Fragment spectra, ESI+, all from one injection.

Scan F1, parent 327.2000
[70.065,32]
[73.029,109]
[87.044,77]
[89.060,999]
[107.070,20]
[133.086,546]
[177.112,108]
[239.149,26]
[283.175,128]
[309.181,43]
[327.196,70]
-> Likely heptaethylene glycol, OCCOCCOCCOCCOCCOCCOCCO (C14H30O8, [M+H]+). Likely class: Organooxygen compounds. RT = 0.8 min.
Fragment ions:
  73.029 C3H5O2+
  87.044 C4H7O2+
  89.060 C4H9O2+ (*CCOCCO)
  133.086 C6H13O3+ (*CCOCCOCCO)
  177.112 C8H17O4+ (*CCOCCOCCOCCO)
  283.175 C12H27O7+ (C2H4O lost)
Candidates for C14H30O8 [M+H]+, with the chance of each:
  0.74 heptaethylene glycol, OCCOCCOCCOCCOCCOCCOCCO
  0.26 other

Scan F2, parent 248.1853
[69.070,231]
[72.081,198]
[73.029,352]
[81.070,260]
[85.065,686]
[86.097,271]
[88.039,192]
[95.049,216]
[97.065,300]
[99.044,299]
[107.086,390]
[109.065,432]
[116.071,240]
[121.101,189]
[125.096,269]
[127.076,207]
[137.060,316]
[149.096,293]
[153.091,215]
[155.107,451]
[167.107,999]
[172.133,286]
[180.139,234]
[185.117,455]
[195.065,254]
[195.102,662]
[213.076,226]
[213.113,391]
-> Best ion formula, uncertain: C12H26NO4+. RT = 0.8 min.
Fragment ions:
  69.070 C5H9+ (C7H17NO4 lost)
  72.081 C4H10N+ (C8H16O4 lost)
  73.029 C3H5O2+ (C9H21NO2 lost)
  81.070 C6H9+ (C6H17NO4 lost)
  85.065 C5H9O+ (C7H17NO3 lost)
  86.097 C5H12N+ (C7H14O4 lost)
  88.039 C3H6NO2+ (C9H20O2 lost)
  95.049 C6H7O+ (C6H19NO3 lost)
  97.065 C6H9O+ (C6H17NO3 lost)
  99.044 C5H7O2+ (C7H19NO2 lost)
  107.086 C8H11+ (C4H15NO4 lost)
  109.065 C7H9O+ (C5H17NO3 lost)
  116.071 C5H10NO2+ (C7H16O2 lost)
  121.101 C9H13+ (C3H13NO4 lost)
  125.096 C8H13O+ (C4H13NO3 lost)
  127.076 C7H11O2+ (C5H15NO2 lost)
  149.096 C10H13O+ (C2H13NO3 lost)
  153.091 C9H13O2+ (C3H13NO2 lost)
  155.107 C9H15O2+ (C3H11NO2 lost)
  167.107 C10H15O2+ (C2H11NO2 lost)
  172.133 C9H18NO2+ (C3H8O2 lost)
  180.139 C11H18NO+ (CH8O3 lost)
  185.117 C10H17O3+ (C2H9NO lost)
Candidates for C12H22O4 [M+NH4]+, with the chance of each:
  0.15 ethyl 5-[(4S)-2,2-dimethyl-1,3-dioxolan-4-yl]pentanoate, CCOC(=O)CCCCC1COC(C)(C)O1
  0.04 COC(=O)CC1OC1C(C)C(OC)C(C)C
  0.81 other

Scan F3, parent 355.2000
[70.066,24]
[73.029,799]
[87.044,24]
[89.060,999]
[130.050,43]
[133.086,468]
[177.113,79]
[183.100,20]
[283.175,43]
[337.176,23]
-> Low-mass fragments fit 133.086 C6H13O3+, 89.060 C4H9O2+, 73.029 C3H5O2+. Often a marker: 133.086 (polyethylene glycol unit), 89.060 (polyethylene glycol unit); isomers are possible. RT = 0.8 min

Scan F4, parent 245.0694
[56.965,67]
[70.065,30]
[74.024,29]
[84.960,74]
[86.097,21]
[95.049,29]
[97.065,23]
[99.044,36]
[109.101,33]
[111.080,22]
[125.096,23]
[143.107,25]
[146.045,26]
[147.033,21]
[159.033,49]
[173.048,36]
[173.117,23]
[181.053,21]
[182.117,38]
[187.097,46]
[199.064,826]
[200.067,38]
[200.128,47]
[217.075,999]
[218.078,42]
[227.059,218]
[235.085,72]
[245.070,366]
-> Likely metal adduct ion. RT = 1.0 min

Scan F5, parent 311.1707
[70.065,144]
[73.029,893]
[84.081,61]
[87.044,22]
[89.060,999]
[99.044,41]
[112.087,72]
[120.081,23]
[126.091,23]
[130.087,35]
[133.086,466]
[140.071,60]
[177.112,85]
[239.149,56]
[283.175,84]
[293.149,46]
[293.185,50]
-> Low-mass fragments fit 140.071 C7H10NO2+, 133.086 C6H13O3+, 89.060 C4H9O2+, 84.081 C5H10N+, 73.029 C3H5O2+, 70.065 C4H8N+. Often a marker: 133.086 (polyethylene glycol unit), 89.060 (polyethylene glycol unit); isomers are possible. Formula candidates: C14H23N4O4+ 0.25. RT = 1.0 min

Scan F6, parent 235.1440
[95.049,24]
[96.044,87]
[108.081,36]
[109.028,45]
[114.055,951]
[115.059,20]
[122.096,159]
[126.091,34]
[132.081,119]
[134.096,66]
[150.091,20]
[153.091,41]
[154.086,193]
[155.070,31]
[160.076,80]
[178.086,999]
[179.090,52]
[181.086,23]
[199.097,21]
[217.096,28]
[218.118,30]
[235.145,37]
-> Best ion formula, uncertain: C13H19N2O2+. RT = 1.0 min.
Fragment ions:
  96.044 C5H6NO+ (C8H13NO lost)
  109.028 C6H5O2+ (C7H14N2 lost)
  114.055 C5H8NO2+ (C8H11N lost)
  122.096 C8H12N+ (C5H7NO2 lost)
  132.081 C9H10N+ (C4H9NO2 lost)
  134.096 C9H12N+ (C4H7NO2 lost)
  153.091 C9H13O2+ (C4H6N2 lost)
  154.086 C8H12NO2+ (C5H7N lost)
  160.076 C10H10NO+ (C3H9NO lost)
  178.086 C10H12NO2+ (C3H7N lost)
  235.145 C13H19N2O2+ (precursor)

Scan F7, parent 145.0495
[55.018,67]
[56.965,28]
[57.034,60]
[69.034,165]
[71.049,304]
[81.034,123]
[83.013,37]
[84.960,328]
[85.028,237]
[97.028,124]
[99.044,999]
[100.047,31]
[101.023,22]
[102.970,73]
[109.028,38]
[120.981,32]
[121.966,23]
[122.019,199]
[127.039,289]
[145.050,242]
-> Best ion formula, uncertain: C6H9O4+. RT = 1.1 min.
Fragment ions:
  55.018 C3H3O+ (C3H6O3 lost)
  57.034 C3H5O+ (C3H4O3 lost)
  69.034 C4H5O+ (C2H4O3 lost)
  71.049 C4H7O+ (C2H2O3 lost)
  81.034 C5H5O+ (CH2O2 + H2O lost)
  85.028 C4H5O2+ (C2H4O2 lost)
  97.028 C5H5O2+ (CH4O2 lost)
  99.044 C5H7O2+ (CH2O2 lost)
  127.039 C6H7O3+ (H2O lost)
  145.050 C6H9O4+ (precursor)

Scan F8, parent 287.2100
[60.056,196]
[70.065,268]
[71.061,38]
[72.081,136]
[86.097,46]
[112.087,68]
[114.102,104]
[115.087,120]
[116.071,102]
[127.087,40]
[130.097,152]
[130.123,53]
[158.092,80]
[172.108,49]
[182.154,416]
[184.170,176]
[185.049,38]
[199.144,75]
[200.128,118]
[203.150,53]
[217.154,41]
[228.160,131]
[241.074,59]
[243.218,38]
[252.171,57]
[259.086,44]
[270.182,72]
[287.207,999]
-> Likely formula C13H26N4O3 ([M+H]+, ion C13H27N4O3+). RT = 1.1 min.
Fragment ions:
  70.065 C4H8N+
  71.061 C3H7N2+
  72.081 C4H10N+
  86.097 C5H12N+
  112.087 C5H10N3+ (C8H17NO3 lost)
  114.102 C5H12N3+ (C8H15NO3 lost)
  115.087 C5H11N2O+ (C8H16N2O2 lost)
  116.071 C5H10NO2+ (C8H17N3O lost)
  127.087 C6H11N2O+ (C7H16N2O2 lost)
  130.097 C5H12N3O+ (C8H15NO2 lost)
  130.123 C7H16NO+ (C6H11N3O2 lost)
  158.092 C6H12N3O2+ (C7H15NO lost)
  172.108 C7H14N3O2+ (C6H13NO lost)
  182.154 C11H20NO+ (C2H7N3O2 lost)
  184.170 C11H22NO+ (C2H5N3O2 lost)
  199.144 C10H19N2O2+ (C3H8N2O lost)
  200.128 C10H18NO3+ (C3H9N3 lost)
  203.150 C8H19N4O2+ (C5H8O lost)
  217.154 C10H21N2O3+ (C3H6N2 lost)
  228.160 C12H22NO3+ (CH5N3 lost)
  243.218 C12H27N4O+ (CO2 lost)
  252.171 C13H22N3O2+ (H2O + NH3 lost)
  270.182 C13H24N3O3+ (NH3 lost)
  287.207 C13H27N4O3+ (precursor)

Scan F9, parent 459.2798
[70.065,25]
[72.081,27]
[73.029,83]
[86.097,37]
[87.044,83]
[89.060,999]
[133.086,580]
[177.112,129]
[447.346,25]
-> Tentatively decaethylene glycol, OCCOCCOCCOCCOCCOCCOCCOCCOCCOCCO (C20H42O11, [M+H]+). Likely class: Organooxygen compounds. RT = 1.1 min.
Fragment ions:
  73.029 C3H5O2+
  87.044 C4H7O2+
  89.060 C4H9O2+
  133.086 C6H13O3+
  177.112 C8H17O4+
Candidates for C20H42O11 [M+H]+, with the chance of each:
  0.67 decaethylene glycol, OCCOCCOCCOCCOCCOCCOCCOCCOCCOCCO
  0.33 other

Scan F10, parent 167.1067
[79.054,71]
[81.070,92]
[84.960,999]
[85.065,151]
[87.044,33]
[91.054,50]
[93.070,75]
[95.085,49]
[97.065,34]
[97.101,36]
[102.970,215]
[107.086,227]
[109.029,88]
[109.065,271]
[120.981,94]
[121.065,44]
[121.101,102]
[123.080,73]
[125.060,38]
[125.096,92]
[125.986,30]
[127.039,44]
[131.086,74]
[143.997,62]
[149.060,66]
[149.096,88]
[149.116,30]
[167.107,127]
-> Likely formula C10H14O2 ([M+H]+, ion C10H15O2+). Some main peaks are unassigned, so the spectrum may be mixed. RT = 1.1 min

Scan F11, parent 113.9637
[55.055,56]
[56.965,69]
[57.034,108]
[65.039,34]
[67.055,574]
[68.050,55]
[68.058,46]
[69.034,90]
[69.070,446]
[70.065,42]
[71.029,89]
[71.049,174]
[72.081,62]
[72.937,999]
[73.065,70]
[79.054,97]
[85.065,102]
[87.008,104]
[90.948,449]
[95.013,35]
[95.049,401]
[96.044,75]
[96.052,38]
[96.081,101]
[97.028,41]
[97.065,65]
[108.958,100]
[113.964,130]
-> Probably not a sample metabolite as such: iron adduct ion, FeC2H4NO+. RT = 1.1 min

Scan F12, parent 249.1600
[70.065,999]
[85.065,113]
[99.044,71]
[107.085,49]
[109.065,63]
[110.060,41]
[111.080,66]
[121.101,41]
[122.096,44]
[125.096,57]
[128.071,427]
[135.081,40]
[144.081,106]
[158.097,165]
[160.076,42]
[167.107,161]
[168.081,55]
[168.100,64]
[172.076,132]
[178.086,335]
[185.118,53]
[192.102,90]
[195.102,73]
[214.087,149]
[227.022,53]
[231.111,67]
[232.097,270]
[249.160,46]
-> Mass differences fit C3H9NO2 to 158.097. Formula candidates: C14H21N2O2+ 0.67. Top candidate: [M+H]+ of C14H20N2O2. Assuming C14H21N2O2+: peaks explained: 192.102 C11H14NO2+, 178.086 C10H12NO2+, 172.076 C11H10NO+, 168.081 C12H10N+, 167.107 C10H15O2+, 160.076 C10H10NO+, 158.097 C11H12N+, 144.081 C10H10N+, 135.081 C9H11O+, 128.071 C6H10NO2+, 125.096 C8H13O+, 122.096 C8H12N+, 121.101 C9H13+, 111.080 C7H11O+, 110.060 C6H8NO+, 109.065 C7H9O+, 107.085 C8H11+, 99.044 C5H7O2+, 85.065 C5H9O+, 70.065 C4H8N+. RT = 1.1 min

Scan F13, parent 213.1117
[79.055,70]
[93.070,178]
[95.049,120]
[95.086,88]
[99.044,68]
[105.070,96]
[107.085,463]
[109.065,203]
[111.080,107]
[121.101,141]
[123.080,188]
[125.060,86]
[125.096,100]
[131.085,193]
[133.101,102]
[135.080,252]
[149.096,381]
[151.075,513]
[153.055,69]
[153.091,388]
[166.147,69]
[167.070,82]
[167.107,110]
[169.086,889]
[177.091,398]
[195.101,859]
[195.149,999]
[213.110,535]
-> Mass differences fit H2O to 195.101, 2 H2O to 177.091, C2H4O2 to 153.091, CH2O2 + H2O to 149.096. Low-mass fragments fit 153.055 C8H9O3+, 149.096 C10H13O+, 135.080 C9H11O+, 133.101 C10H13+, 125.096 C8H13O+, 125.060 C7H9O2+, 123.080 C8H11O+, 121.101 C9H13+, 109.065 C7H9O+, 107.085 C8H11+, 105.070 C8H9+, 99.044 C5H7O2+, 95.086 C7H11+, 95.049 C6H7O+, 93.070 C7H9+, 79.055 C6H7+. RT = 1.2 min

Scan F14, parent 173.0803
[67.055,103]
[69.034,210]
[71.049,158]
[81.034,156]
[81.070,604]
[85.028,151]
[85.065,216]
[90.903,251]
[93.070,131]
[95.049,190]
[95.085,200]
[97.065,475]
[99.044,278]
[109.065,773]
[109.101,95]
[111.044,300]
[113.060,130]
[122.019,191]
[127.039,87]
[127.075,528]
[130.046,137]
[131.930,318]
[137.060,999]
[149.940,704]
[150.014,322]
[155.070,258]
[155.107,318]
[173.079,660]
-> Mass differences fit H2O to 155.070, 2 H2O to 137.060, CH2O2 to 127.075, CH2O2 + H2O to 109.065. Low-mass fragments fit 155.070 C8H11O3+, 127.075 C7H11O2+, 127.039 C6H7O3+, 113.060 C6H9O2+, 111.044 C6H7O2+, 109.065 C7H9O+, 99.044 C5H7O2+, 97.065 C6H9O+, 95.085 C7H11+, 95.049 C6H7O+, 93.070 C7H9+, 85.065 C5H9O+, 85.028 C4H5O2+, 81.070 C6H9+, 81.034 C5H5O+, 71.049 C4H7O+, 69.034 C4H5O+, 67.055 C5H7+. RT = 1.2 min

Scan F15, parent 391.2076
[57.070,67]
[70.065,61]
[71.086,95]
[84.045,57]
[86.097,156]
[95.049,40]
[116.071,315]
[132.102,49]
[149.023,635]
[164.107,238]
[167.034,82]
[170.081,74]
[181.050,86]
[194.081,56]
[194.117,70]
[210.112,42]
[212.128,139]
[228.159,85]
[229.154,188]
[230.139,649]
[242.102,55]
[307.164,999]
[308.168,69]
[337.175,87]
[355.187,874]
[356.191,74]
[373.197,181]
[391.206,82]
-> Likely formula C17H30N2O8 ([M+H]+, ion C17H31N2O8+). Likely class: Carboxylic acids and derivatives. This scan alone may not settle the call. RT = 1.2 min.
Fragment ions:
  57.070 C4H9+
  70.065 C4H8N+
  71.086 C5H11+
  84.045 C4H6NO+
  86.097 C5H12N+
  95.049 C6H7O+
  116.071 C5H10NO2+
  132.102 C6H14NO2+
  149.023 C8H5O3+
  164.107 C10H14NO+
  167.034 C8H7O4+
  170.081 C8H12NO3+
  181.050 C9H9O4+
  194.081 C10H12NO3+ (C7H19NO5 lost)
  194.117 C11H16NO2+ (C6H15NO6 lost)
  210.112 C11H16NO3+ (C6H15NO5 lost)
  212.128 C11H18NO3+ (C6H13NO5 lost)
  228.159 C12H22NO3+ (C5H9NO5 lost)
  229.154 C11H21N2O3+ (C6H10O5 lost)
  230.139 C11H20NO4+ (C6H11NO4 lost)
  242.102 C11H16NO5+ (C6H15NO3 lost)
  307.164 C16H23N2O4+ (CH8O4 lost)
  337.175 C17H25N2O5+ (3 H2O lost)
  355.187 C17H27N2O6+ (2 H2O lost)
  373.197 C17H29N2O7+ (H2O lost)
  391.206 C17H31N2O8+ (precursor)
Candidates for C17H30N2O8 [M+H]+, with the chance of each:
  0.12 CC(C)CC(NCC(=O)C(O)C(O)C(O)CO)C(=O)N1CCCC1C(=O)O (in silico)
  0.88 other

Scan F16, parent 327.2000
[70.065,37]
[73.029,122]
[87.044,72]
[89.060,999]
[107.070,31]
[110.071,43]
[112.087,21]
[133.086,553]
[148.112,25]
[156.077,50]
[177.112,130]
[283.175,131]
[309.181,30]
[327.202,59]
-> Likely heptaethylene glycol, OCCOCCOCCOCCOCCOCCOCCO (C14H30O8, [M+H]+). Likely class: Organooxygen compounds. RT = 1.2 min.
Fragment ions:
  73.029 C3H5O2+
  87.044 C4H7O2+
  89.060 C4H9O2+ (*CCOCCO)
  133.086 C6H13O3+ (*CCOCCOCCO)
  177.112 C8H17O4+ (*CCOCCOCCOCCO)
  283.175 C12H27O7+ (C2H4O lost)
  327.202 C14H31O8+ (precursor)
Candidates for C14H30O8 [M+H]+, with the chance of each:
  0.73 heptaethylene glycol, OCCOCCOCCOCCOCCOCCOCCO
  0.27 other

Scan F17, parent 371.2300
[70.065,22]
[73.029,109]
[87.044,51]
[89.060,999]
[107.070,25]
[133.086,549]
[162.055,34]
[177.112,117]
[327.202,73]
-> [M+H]+ of C16H34O9; probably Octaethylene glycol, OCCOCCOCCOCCOCCOCCOCCOCCO or a near isomer. RT = 1.2 min.
Fragment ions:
  73.029 C3H5O2+
  87.044 C4H7O2+
  89.060 C4H9O2+
  133.086 C6H13O3+
  177.112 C8H17O4+ (C8H18O5 lost)
  327.202 C14H31O8+ (C2H4O lost)
Candidates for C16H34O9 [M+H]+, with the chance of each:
  0.46 Octaethylene glycol, OCCOCCOCCOCCOCCOCCOCCOCCO
  0.54 other

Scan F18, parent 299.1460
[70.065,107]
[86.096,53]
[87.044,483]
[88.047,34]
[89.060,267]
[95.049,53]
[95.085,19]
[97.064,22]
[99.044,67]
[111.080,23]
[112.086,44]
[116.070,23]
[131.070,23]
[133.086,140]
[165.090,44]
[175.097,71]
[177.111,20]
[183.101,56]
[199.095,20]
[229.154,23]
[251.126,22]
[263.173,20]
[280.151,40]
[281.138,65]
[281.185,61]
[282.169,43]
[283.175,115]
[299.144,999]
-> Formula candidates: C11H19N6O4+ 0.73. Top candidate: [M+H]+ of C11H18N6O4. Assuming C11H19N6O4+: main product ions: 251.126 C10H15N6O2+, 133.086 C6H13O3+, 131.070 C6H11O3+, 116.070 C5H10NO2+, 112.086 C5H10N3+, 111.080 C7H11O+, 99.044 C5H7O2+, 97.064 C6H9O+, 95.049 C6H7O+, 89.060 C4H9O2+, 87.044 C4H7O2+, 86.096 C5H12N+, 70.065 C4H8N+. RT = 1.2 min

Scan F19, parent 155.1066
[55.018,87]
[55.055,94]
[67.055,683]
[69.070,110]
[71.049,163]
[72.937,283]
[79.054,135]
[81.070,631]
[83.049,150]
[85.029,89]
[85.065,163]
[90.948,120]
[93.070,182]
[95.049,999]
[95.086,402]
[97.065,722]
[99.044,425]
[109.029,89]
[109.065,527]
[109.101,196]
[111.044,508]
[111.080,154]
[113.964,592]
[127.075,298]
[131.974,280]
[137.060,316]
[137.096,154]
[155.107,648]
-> Likely formula C9H14O2 ([M+H]+, ion C9H15O2+). RT = 1.2 min.
Fragment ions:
  55.018 C3H3O+ (C6H12O lost)
  55.055 C4H7+ (C5H8O2 lost)
  67.055 C5H7+ (C4H8O2 lost)
  69.070 C5H9+ (C4H6O2 lost)
  71.049 C4H7O+ (C5H8O lost)
  79.054 C6H7+ (C3H8O2 lost)
  81.070 C6H9+ (C3H6O2 lost)
  83.049 C5H7O+ (C4H8O lost)
  85.029 C4H5O2+ (C5H10 lost)
  85.065 C5H9O+ (C4H6O lost)
  93.070 C7H9+ (C2H6O2 lost)
  95.049 C6H7O+ (C3H8O lost)
  95.086 C7H11+ (C2H4O2 lost)
  97.065 C6H9O+ (C3H6O lost)
  99.044 C5H7O2+ (C4H8 lost)
  109.065 C7H9O+ (C2H6O lost)
  109.101 C8H13+ (CH2O2 lost)
  111.044 C6H7O2+ (C3H8 lost)
  111.080 C7H11O+ (C2H4O lost)
  127.075 C7H11O2+ (C2H4 lost)
  137.096 C9H13O+ (H2O lost)
  155.107 C9H15O2+ (precursor)

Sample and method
Source given for the study: environmental samples
Acquired on: Q Exactive
Preparation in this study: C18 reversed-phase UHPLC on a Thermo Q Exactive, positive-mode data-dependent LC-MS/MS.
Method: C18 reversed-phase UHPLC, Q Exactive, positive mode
Study: EMP 500 Metabolomics
Accession: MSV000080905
